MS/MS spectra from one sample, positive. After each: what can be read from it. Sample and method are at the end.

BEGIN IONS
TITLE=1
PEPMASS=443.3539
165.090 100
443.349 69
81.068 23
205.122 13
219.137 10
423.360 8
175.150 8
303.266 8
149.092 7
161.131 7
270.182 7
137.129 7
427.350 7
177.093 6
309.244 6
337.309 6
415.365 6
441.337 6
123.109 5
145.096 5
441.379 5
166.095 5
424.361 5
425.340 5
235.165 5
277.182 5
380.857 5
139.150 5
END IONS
By mass alone: 161.131 C12H17+. Tentative formulas, best first: C26H51O3S+ (56% of fragment height). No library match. Elutes at 495 s.

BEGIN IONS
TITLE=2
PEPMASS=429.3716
429.368 100 precursor
165.088 57 C10H13O2+
163.111 19 C11H15O+
177.089 13 C11H13O2+
205.123 11
427.356 11
191.111 9
175.106 7
119.081 7
123.112 6
176.120 6
177.124 6
166.096 6
144.079 5
189.086 5
411.350 5
137.092 5
317.248 4
83.085 4 C6H11+
95.084 4 C7H11+
233.152 4 C15H21O2+ (C14H28 lost)
427.305 4
135.075 4
173.130 4 C13H17+
247.165 4 C16H23O2+ (C13H26 lost)
151.069 3
85.048 3
219.143 3
END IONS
Tentative composition C29H49O2+. Estimated probability 0.66. Elutes at 497 s.

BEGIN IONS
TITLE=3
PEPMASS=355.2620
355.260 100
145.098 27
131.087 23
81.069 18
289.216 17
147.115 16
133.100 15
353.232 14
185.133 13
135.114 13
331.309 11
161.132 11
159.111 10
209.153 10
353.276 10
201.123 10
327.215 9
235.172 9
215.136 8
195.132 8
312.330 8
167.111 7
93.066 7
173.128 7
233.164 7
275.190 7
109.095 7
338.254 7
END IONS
Tentative composition C24H35O2+. Elutes at 499 s.

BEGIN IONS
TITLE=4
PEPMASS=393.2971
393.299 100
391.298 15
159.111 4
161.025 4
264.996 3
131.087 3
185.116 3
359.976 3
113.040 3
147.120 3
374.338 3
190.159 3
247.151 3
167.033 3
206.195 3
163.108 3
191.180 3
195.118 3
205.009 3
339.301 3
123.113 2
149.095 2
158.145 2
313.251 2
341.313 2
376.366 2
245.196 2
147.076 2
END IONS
Tentative composition C24H41O4+. A better scan would help confirm this. Elutes at 500 s.

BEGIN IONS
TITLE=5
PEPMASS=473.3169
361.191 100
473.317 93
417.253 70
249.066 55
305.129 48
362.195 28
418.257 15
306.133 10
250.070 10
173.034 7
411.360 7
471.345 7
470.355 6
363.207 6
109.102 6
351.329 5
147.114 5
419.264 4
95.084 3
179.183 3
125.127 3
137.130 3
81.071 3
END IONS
Precursor loses C4H8 to 417.253. Tentative formulas, best first: C28H45N2O2S+ (74% of fragment height). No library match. Elutes at 502 s.

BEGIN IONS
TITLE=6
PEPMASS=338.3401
338.340 100 precursor
321.316 15
303.299 6 C22H39+ (H2O + NH3 lost)
95.084 6 C7H11+
97.099 6 C7H13+
83.084 6 C6H11+
135.116 4 C10H15+
170.153 4 C10H20NO+ (C12H24 lost)
121.099 4 C9H13+
322.316 4
111.079 3 C7H11O+
111.115 3 C8H15+
184.169 3
226.216 3
240.230 3 C15H30NO+ (C7H14 lost)
156.137 3 C9H18NO+ (C13H26 lost)
114.090 3 C6H12NO+
198.180 3
128.105 3 C7H14NO+
125.095 3 C8H13O+
142.123 3
304.302 3
149.132 3
81.068 3 C6H9+
86.060 3 C4H8NO+
123.115 3 C9H15+
163.145 3 C12H19+ (C10H25NO lost)
107.084 2 C8H11+
END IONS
Composition C22H44NO+; not identified further. Class: Fatty Acyls. Estimated probability 1.00. Elutes at 504 s.

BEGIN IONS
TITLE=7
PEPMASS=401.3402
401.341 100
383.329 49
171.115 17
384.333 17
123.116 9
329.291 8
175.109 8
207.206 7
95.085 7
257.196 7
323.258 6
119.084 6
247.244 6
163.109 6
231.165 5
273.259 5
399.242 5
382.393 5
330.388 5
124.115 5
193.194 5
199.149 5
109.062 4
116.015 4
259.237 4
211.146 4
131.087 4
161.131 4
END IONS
Precursor loses H2O to 383.329. Tentative formulas, best first: C27H45O2+ (53% of fragment height). Assuming C27H45O2+: main product ions: 383.329 C27H43O+, 259.237 C19H31+, 211.146 C16H19+, 193.194 C14H25+, 175.109 C12H15O+, 171.115 C13H15+, 163.109 C11H15O+, 161.131 C12H17+, 123.116 C9H15+, 119.084 C9H11+, 109.062 C7H9O+, 95.085 C7H11+. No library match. Elutes at 504 s.

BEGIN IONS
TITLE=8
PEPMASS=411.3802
109.099 100 C8H13+
409.315 21
95.085 18 C7H11+
81.071 14
125.132 14
291.314 14
121.101 14 C9H13+
351.320 11 C23H43O2+ (C3H8O lost)
127.108 10
391.303 10
409.284 10
121.061 9
165.073 9
394.379 9
137.130 9 C10H17+
83.084 9 C6H11+
111.115 9 C8H15+
174.101 9
157.099 8
165.163 8 C12H21+
146.062 8
395.361 8
123.112 8
151.077 8
171.078 8
393.312 7
147.080 7
207.207 7 C15H27+
END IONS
Tentative composition C26H51O3+. Estimated probability 0.82. Elutes at 504 s.

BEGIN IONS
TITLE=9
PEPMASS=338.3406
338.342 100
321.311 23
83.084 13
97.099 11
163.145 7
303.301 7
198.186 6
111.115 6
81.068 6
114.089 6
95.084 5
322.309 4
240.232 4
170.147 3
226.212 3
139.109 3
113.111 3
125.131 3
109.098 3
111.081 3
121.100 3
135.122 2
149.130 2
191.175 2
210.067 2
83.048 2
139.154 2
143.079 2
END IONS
Precursor loses NH3 to 321.311, H2O + NH3 to 303.301. Tentative formulas, best first: C22H44NO+ (72% of fragment height). The first would be C22H43NO as [M+H]+. Assuming C22H44NO+: fragments: 322.309 C21H40NO+, 321.311 C22H41O+, 303.301 C22H39+, 226.212 C14H28NO+, 163.145 C12H19+, 149.130 C11H17+, 125.131 C9H17+, 121.100 C9H13+, 114.089 C6H12NO+, 111.115 C8H15+, 97.099 C7H13+, 95.084 C7H11+, 83.084 C6H11+, 83.048 C5H7O+, 81.068 C6H9+. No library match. Elutes at 505 s.

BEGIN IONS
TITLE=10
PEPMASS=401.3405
401.340 100 precursor
383.328 38 C27H43O+ (H2O lost)
365.318 16 C27H41+ (2 H2O lost)
111.114 10
231.171 8 C16H23O+ (C11H22O lost)
243.168 7
384.332 7
123.080 6 C8H11O+
215.145 6
329.282 5 C23H37O+ (C4H8O lost)
216.149 5
119.084 5 C9H11+
145.100 5 C11H13+
81.068 5 C6H9+
171.110 5
83.083 4 C6H11+
217.159 4
121.103 4
189.125 4 C13H17O+
271.206 4
356.338 4
177.086 4
177.159 4
172.118 4
179.173 4
239.177 4
159.114 4 C12H15+
135.118 4
END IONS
C27H45O2+; most likely C27H44O2 as [M+H]+. No structure assigned. Class: Steroids and steroid derivatives. Estimated probability 0.85. Elutes at 505 s.
Possible structures for C27H44O2 [M+H]+ (probability): 7-alpha-hydroxy-4-cholesten-3-one, CC(C)CCCC(C)C1CCC2C3C(O)CC4=CC(=O)CCC4(C)C3CCC12C, p=36% | 5alpha-Cholestane-3,6-dione, CC(C)CCCC(C)C1CCC2C3CC(=O)C4CC(=O)CCC4(C)C3CCC12C, p=15% | CC(C)CCCC(C)C1CC(O)C2C3=CCC4CC(=O)CCC4(C)C3CCC12C, p=7% | 7-Dehydrocholesterol 5,6-oxide, CC(C)CCCC(C)C1CCC2C3=CC4OC45CC(O)CCC5(C)C3CCC21C, p=6% | CC(C)CCCC(C)C1CCC2C3CC4=C5CC(O)CC(O4)C5(C)C3CCC12C, p=4% | other, p=32%

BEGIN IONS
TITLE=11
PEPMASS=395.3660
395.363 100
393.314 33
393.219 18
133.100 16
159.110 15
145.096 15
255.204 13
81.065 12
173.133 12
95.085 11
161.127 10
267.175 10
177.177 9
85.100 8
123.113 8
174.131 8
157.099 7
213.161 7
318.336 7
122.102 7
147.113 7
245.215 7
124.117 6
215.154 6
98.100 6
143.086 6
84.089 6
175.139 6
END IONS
Composition C29H47+; not identified further. A better scan would help confirm this. Elutes at 505 s.

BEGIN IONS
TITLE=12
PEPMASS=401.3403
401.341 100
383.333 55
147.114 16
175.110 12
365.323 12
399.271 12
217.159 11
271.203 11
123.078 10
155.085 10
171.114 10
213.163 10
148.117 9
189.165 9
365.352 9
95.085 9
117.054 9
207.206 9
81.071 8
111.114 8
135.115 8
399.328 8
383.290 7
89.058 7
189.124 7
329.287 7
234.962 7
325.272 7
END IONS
By mass alone: 155.085 C12H11+, 135.115 C10H15+, 117.054 C5H9O3+, 111.114 C8H15+, 95.085 C7H11+, 89.058 C4H9O2+. No formula scored well. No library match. Elutes at 506 s.

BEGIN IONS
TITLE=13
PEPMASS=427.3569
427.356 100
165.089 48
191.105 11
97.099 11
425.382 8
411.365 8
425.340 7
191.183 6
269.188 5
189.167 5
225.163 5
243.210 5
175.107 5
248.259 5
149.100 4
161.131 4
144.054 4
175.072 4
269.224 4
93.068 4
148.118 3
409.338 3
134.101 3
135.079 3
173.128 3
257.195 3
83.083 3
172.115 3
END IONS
By mass alone: 161.131 C12H17+, 97.099 C7H13+. Tentative formulas, best first: C29H47O2+ (60% of fragment height). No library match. Elutes at 507 s.

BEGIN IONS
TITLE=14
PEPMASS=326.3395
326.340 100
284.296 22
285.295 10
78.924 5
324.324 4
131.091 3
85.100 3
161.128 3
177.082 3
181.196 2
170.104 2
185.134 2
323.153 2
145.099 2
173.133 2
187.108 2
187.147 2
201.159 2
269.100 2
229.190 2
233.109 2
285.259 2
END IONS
Tentative composition C21H44NO+. A better scan would help confirm this. Elutes at 507 s.

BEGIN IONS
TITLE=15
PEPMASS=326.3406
326.339 100
284.290 39 C18H38NO+ (C3H6 lost)
285.294 6
145.096 4
284.255 4
303.130 4
133.097 3
173.124 3
239.144 3
127.053 3
111.118 2
115.054 2
286.304 2
213.163 2
133.076 2
271.235 2
286.085 2
266.280 2 C18H36N+ (C3H8O lost)
215.179 2
243.201 2
324.336 2
177.088 2
181.195 1
282.300 1
286.264 1
155.176 1
159.110 1
307.261 1
END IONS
Composition C21H44NO+; not identified further. A better scan would help confirm this. Estimated probability 0.91. Elutes at 508 s.
Possible structures for C21H43NO [M+H]+ (probability): N-propan-2-yloctadecanamide, CCCCCCCCCCCCCCCCCC(=O)NC(C)C, p=10% | 16-methyl-N-propan-2-ylheptadecanamide, CC(C)CCCCCCCCCCCCCCC(=O)NC(C)C, p=5% | other, p=85%

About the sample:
Sample origin: Homo sapiens
Mass spectrometer: maXis
Study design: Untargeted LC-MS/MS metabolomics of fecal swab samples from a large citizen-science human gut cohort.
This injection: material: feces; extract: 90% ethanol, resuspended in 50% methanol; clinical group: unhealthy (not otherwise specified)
Data set: AmericanGut3K dataset
Keywords: Fecal
